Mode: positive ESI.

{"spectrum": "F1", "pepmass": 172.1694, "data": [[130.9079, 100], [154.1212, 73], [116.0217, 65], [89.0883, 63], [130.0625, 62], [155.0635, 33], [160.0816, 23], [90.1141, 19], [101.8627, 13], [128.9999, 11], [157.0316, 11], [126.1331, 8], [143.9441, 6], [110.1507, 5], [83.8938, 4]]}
Best ion formula, uncertain: C10H22NO+. Some main peaks are unassigned, so the spectrum may be mixed. Eluted at 3924 s. Energy setting: 35.

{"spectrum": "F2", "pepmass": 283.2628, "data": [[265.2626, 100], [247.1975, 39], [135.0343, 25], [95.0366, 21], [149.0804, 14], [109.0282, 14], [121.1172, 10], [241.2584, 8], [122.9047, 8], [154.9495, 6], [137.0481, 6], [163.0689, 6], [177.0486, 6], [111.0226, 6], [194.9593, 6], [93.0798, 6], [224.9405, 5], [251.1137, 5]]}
Best ion formula, uncertain: C18H35O2+. Some main peaks are unassigned, so the spectrum may be mixed. Eluted at 3969 s. Energy setting: 35.

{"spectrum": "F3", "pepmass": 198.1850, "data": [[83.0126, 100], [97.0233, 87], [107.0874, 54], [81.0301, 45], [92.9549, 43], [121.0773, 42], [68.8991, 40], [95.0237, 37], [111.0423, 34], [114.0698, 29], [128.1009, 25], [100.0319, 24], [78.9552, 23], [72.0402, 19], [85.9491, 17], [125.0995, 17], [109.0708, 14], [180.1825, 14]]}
Best ion formula, uncertain: C12H24NO+. Some main peaks are unassigned, so the spectrum may be mixed. Eluted at 3956 s. Energy setting: 35.

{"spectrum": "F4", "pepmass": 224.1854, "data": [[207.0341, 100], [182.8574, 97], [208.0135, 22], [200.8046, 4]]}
Reads as siloxane background ion. Eluted at 3856 s. Energy setting: 35.

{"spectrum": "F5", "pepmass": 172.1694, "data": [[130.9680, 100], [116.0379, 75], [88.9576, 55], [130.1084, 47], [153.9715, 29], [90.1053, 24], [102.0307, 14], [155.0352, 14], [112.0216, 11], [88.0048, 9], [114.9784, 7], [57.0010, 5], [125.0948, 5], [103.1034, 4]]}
Best ion formula, uncertain: C10H22NO+. Some main peaks are unassigned, so the spectrum may be mixed. The spectrum may be mixed. Eluted at 3894 s. Energy setting: 35.

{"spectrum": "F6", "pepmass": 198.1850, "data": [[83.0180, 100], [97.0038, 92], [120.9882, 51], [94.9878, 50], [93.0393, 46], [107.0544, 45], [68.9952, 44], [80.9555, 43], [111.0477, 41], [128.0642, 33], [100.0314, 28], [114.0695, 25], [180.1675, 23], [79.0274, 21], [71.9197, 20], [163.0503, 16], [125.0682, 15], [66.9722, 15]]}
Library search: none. No confident formula. Eluted at 3929 s. Energy setting: 35.

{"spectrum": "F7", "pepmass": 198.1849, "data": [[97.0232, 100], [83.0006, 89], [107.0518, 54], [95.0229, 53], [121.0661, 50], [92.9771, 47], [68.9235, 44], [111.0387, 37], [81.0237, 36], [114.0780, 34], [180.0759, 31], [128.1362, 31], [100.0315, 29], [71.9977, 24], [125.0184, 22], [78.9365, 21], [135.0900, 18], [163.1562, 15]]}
Best ion formula, uncertain: C12H24NO+. This scan alone may not settle the call. Some main peaks are unassigned, so the spectrum may be mixed. Eluted at 3905 s. Energy setting: 35.

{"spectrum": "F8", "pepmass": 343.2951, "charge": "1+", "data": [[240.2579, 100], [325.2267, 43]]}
Best ion formula, uncertain: C19H39N2O3+. This scan alone may not settle the call. Eluted at 3907 s. Energy setting: 35.

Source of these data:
MS platform: LTQ-FT (Thermo Fisher Scientific)
Sample: blank or medium control
Dataset: LC-MS analysis of parsley
